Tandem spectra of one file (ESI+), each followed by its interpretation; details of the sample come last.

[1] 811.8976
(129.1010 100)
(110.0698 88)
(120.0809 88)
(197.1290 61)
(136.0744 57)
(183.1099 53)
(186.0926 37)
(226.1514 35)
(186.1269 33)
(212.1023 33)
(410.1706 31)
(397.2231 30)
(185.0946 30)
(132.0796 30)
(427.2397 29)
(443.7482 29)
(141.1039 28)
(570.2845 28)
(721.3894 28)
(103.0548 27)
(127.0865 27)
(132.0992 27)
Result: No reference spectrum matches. No confident formula. Low-mass fragments fit 132.0796 C9H10N+, 127.0865 C6H11N2O+, 120.0809 C8H10N+, 110.0698 C5H8N3+. Elutes at 354 s.

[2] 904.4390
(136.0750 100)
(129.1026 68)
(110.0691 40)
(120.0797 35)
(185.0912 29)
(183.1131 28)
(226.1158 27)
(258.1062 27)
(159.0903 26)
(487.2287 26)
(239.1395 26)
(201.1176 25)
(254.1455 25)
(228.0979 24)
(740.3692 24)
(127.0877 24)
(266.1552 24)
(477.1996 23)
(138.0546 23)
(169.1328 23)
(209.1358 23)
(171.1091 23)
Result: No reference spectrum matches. No confident formula. Low-mass fragments fit 159.0903 C10H11N2+, 138.0546 C7H8NO2+, 120.0797 C8H10N+. Elutes at 357 s.

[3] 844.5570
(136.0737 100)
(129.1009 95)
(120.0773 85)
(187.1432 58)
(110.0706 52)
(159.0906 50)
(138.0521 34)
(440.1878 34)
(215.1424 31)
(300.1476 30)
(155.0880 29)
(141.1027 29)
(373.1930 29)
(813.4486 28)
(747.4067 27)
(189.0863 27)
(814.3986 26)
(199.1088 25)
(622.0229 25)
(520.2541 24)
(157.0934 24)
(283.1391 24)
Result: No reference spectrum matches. No confident formula. Low-mass fragments fit 159.0906 C10H11N2+, 110.0706 C5H8N3+. Elutes at 358 s.

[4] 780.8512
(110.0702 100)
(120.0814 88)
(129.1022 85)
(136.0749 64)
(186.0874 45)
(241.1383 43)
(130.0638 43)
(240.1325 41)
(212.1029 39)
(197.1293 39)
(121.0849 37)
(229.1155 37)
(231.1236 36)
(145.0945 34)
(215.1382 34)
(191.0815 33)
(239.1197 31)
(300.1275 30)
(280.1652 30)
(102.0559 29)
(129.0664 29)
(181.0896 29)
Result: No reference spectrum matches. No confident formula. Low-mass fragments fit 130.0638 C9H8N+, 129.1022 C6H13N2O+, 110.0702 C5H8N3+. Elutes at 363 s.

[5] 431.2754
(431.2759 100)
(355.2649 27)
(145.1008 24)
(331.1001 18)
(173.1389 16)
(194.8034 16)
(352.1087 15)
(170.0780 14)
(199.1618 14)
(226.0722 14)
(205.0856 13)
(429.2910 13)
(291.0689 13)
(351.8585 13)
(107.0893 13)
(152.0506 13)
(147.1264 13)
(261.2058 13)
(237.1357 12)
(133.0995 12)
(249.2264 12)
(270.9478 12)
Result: Ion formula C24H40NaO5+; adduct and structure open. A better scan would help confirm this. Much of the strong signal is not assigned to this ion. Elutes at 372 s.

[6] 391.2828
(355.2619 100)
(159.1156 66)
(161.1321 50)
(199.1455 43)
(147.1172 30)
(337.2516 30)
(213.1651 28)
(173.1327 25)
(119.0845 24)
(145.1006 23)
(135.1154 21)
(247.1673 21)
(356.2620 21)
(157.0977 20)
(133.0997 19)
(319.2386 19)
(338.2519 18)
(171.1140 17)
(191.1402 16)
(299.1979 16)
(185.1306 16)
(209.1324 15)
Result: Ion C24H39O4+, likely [M+H]+ of C24H38O4; structure open. Likely class: Steroids and steroid derivatives. (p = 0.78). Elutes at 376 s.
Fragment ions: 119.0845: C9H11+; 133.0997: C10H13+; 135.1154: C10H15+; 145.1006: C11H13+; 159.1156: C12H15+; 161.1321: C12H17+; 185.1306: C14H17+; 209.1324: C16H17+; 247.1673: C16H23O2+; 337.2516: C24H33O+ (3 H2O lost); 355.2619: C24H35O2+ (2 H2O lost)
Chance of each structure: 0.16 CC(CCC(=O)O)C1CCC2C3CC(=O)C4CC(O)CCC4(C)C3CCC12C as [M+H]+; 0.06 3beta,7beta-Dihydroxychol-5-en-24-oic Acid, CC(CCC(=O)O)C1CCC2C3C(O)C=C4CC(O)CCC4(C)C3CCC12C as [M+H]+; 0.04 Muricholic acid, CC(CCC(=O)O)C1CCC2C3C(O)C(O)C4CC(O)CCC4(C)C3CCC12C as [M+H-H2O]+; 0.04 12alpha-hydroxy-3-oxo-5beta-cholan-24-oate, CC(CCC(=O)O)C1CCC2C3CCC4CC(=O)CCC4(C)C3CC(O)C12C as [M+H]+; 0.70 none of these

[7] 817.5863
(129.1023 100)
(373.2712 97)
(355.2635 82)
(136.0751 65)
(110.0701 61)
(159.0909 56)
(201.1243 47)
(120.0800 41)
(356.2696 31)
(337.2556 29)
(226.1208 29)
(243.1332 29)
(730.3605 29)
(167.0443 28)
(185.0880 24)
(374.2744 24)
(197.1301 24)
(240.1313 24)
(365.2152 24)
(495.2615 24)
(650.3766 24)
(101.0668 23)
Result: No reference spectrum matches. No confident formula. Low-mass fragments fit 159.0909 C10H11N2+, 136.0751 C8H10NO+, 129.1023 C6H13N2O+, 120.0800 C8H10N+, 110.0701 C5H8N3+. Elutes at 378 s.

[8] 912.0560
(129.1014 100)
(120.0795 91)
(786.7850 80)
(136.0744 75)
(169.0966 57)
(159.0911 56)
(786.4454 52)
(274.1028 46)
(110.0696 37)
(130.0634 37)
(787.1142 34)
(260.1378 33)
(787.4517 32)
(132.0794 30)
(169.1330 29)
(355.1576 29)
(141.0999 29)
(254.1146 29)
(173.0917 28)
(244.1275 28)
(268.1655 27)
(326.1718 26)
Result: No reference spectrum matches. No confident formula. Low-mass fragments fit 169.1330 C9H17N2O+, 159.0911 C10H11N2+, 132.0794 C9H10N+, 120.0795 C8H10N+. Elutes at 380 s.

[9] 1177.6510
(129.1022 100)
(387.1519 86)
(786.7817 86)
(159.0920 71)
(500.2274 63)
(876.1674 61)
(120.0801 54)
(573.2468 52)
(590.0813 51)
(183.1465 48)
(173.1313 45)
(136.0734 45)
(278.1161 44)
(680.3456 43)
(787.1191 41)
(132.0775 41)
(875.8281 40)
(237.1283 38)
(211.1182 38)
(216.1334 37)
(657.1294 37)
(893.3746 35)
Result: Ion formula probably C63H94ClN6O13+. (p = 0.54). Elutes at 380 s.
Fragment ions: 120.0801: C8H10N+; 129.1022: C6H13N2O+; 136.0734: C6H8N4+•; 159.0920: C9H16Cl+; 173.1313: C13H17+; 211.1182: C9H15N4O2+; 216.1334: C9H18N3O3+; 237.1283: C6H17N6O4+; 893.3746: C48H60ClNO13+•

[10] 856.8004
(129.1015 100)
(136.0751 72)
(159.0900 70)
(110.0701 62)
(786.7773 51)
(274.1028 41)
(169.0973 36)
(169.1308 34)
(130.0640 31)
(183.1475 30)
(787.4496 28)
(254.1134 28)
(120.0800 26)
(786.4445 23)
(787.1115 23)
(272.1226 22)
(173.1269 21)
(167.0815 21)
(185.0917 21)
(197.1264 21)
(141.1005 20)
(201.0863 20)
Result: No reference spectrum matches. No confident formula. Low-mass fragments fit 159.0900 C10H11N2+, 136.0751 C8H10NO+, 130.0640 C9H8N+, 120.0800 C8H10N+, 110.0701 C5H8N3+. Elutes at 381 s.

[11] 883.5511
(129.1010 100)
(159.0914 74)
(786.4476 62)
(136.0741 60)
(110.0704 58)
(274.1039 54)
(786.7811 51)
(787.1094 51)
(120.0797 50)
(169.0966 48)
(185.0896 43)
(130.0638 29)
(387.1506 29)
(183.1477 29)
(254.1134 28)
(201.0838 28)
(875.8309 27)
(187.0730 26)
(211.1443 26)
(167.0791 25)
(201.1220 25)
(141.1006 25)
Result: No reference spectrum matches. No confident formula. Low-mass fragments fit 130.0638 C9H8N+, 120.0797 C8H10N+, 110.0704 C5H8N3+. Elutes at 382 s.

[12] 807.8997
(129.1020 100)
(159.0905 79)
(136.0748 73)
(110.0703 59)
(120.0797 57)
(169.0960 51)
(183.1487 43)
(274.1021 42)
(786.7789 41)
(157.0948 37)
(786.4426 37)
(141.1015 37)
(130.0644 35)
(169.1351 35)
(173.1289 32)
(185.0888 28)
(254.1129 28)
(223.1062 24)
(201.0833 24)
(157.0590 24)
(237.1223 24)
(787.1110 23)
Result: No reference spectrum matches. No confident formula. Low-mass fragments fit 159.0905 C10H11N2+, 130.0644 C9H8N+, 129.1020 C6H13N2O+, 120.0797 C8H10N+, 110.0703 C5H8N3+. Elutes at 382 s.

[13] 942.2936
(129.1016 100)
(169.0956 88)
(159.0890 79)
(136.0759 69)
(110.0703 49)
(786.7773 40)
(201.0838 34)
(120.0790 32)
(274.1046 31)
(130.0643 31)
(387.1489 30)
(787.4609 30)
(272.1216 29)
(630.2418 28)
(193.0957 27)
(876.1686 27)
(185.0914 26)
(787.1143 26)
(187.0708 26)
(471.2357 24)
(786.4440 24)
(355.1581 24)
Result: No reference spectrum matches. No confident formula. Low-mass fragments fit 136.0759 C8H10NO+, 130.0643 C9H8N+, 110.0703 C5H8N3+. Elutes at 383 s.

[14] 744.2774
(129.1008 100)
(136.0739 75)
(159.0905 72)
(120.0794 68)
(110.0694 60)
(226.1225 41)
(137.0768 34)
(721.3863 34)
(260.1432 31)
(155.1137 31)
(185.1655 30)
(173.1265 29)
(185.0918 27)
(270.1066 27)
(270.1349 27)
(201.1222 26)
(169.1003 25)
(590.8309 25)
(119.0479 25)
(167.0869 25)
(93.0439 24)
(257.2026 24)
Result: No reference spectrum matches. No confident formula. Low-mass fragments fit 169.1003 C13H13+, 159.0905 C10H11N2+, 120.0794 C8H10N+, 93.0439 C5H5N2+. Elutes at 384 s.

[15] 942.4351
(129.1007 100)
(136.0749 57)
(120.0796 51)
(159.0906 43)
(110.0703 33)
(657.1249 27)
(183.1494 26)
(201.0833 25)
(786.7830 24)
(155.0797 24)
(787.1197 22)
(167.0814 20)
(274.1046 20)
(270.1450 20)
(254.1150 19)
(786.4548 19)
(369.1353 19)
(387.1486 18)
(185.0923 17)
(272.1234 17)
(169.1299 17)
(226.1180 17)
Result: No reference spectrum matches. No confident formula. Low-mass fragments fit 159.0906 C10H11N2+, 120.0796 C8H10N+, 110.0703 C5H8N3+. Elutes at 386 s.

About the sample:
Sample origin: Mus musculus
Mass spectrometer: maXis
Preparation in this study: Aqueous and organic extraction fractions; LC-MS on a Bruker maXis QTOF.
Sample: extract: aqueous
Study: Mouse dataset
